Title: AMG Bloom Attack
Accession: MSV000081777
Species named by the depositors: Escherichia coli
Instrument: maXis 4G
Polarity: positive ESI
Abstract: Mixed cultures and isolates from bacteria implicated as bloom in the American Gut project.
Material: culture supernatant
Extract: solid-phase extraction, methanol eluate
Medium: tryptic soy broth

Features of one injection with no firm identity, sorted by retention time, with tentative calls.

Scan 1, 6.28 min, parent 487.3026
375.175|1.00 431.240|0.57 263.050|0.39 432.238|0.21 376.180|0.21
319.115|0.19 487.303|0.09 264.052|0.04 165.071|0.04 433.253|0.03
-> Best ion formula, uncertain: C29H44O4P+. A better scan would help confirm this.

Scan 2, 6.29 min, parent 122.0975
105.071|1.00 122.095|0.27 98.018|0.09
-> The ion is C8H12N+. A better scan would help confirm this. (p = 0.96).
Peak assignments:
  105.071 C8H9+ loss of NH3
  122.095 precursor

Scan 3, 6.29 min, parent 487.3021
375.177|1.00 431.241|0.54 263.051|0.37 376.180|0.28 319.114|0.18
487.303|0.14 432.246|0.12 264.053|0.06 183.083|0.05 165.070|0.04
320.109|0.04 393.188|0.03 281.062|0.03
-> Best ion formula, uncertain: C29H44O4P+. A better scan would help confirm this. Some main peaks are unassigned, so the spectrum may be mixed.

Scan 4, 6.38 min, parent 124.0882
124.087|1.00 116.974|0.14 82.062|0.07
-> The ion is C6H10N3+. A better scan would help confirm this.

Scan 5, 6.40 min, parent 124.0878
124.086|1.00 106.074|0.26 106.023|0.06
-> The ion is C6H10N3+. A better scan would help confirm this.

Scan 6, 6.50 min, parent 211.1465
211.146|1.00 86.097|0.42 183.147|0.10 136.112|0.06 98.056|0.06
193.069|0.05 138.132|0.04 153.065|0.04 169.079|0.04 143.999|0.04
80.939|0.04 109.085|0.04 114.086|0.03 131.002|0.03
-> Likely formula C11H18N2O2 ([M+H]+, ion C11H19N2O2+). Likely class: Carboxylic acids and derivatives. A better scan would help confirm this. (p = 0.91).
Chance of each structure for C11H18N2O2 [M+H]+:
  18% Cyclo(proline-leucine), CC(C)CC1NC(=O)C2CCCN2C1=O
  82% something else
Peak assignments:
  86.097 C5H12N+
  136.112 C9H14N+ loss of C2H5NO2
  153.065 C7H9N2O2+ loss of C4H10
  183.147 C10H19N2O+ loss of CO
  211.146 precursor

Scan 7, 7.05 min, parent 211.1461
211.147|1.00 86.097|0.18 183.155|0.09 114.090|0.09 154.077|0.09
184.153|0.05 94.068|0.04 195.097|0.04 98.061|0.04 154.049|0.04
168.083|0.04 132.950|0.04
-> Fragments with one fitting formula: 98.061 C5H8NO+, 86.097 C5H12N+. Possible markers: 86.097 (leucine or isoleucine immonium).

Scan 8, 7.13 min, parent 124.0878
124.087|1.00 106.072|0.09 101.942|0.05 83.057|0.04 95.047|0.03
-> The ion is C6H10N3+. A better scan would help confirm this.
